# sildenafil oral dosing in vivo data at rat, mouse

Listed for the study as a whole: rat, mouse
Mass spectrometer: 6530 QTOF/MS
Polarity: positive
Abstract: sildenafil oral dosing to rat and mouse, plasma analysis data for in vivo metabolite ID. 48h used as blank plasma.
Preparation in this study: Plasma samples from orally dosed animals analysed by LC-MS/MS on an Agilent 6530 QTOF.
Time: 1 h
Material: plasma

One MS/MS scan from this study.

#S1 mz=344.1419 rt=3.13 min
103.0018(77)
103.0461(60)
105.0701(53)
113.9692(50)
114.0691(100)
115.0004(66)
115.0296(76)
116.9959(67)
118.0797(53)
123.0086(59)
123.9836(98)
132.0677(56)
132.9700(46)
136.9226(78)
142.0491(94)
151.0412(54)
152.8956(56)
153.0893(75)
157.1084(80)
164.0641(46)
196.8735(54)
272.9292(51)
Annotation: Small ions: 105.0701 C8H9+.
